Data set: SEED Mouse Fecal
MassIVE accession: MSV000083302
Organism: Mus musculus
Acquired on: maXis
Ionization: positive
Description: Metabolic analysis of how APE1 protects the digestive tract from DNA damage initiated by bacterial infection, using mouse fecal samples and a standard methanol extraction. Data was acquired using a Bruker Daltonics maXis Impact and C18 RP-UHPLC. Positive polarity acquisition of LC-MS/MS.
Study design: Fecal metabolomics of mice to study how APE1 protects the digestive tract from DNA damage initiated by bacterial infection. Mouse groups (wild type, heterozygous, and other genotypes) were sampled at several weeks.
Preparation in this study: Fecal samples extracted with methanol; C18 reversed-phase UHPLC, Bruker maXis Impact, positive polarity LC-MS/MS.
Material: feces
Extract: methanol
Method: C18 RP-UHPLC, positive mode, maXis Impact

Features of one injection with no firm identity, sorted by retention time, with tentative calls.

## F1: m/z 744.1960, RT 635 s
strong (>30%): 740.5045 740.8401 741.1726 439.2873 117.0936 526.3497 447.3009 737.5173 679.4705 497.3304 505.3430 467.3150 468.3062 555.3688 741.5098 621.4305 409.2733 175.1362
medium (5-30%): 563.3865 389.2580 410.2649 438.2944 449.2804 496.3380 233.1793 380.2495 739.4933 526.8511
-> Low-mass fragments fit 117.0936 C6H13O2+.

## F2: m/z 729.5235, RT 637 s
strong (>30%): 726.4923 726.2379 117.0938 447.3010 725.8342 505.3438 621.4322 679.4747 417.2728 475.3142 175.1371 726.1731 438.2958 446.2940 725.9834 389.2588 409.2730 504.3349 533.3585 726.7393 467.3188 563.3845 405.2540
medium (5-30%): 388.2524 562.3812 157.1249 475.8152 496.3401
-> Low-mass fragments fit 157.1249 C9H17O2+.

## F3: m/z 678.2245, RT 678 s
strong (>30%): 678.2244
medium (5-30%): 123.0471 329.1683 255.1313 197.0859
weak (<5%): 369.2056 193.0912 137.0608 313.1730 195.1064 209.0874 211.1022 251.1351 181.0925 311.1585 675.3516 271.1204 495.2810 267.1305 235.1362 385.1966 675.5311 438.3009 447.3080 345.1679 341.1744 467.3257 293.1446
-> Candidate ion formulas, none certain: C32H40NO13S+ (score 0.12, explains 96%).

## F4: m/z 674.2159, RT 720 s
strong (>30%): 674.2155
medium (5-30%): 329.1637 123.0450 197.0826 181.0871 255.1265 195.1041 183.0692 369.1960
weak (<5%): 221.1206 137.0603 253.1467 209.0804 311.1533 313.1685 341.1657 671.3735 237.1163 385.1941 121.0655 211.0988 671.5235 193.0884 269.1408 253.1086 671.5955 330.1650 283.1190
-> Candidate ion formulas, none certain: C25H40NO20+ (score 0.24, explains 96%).
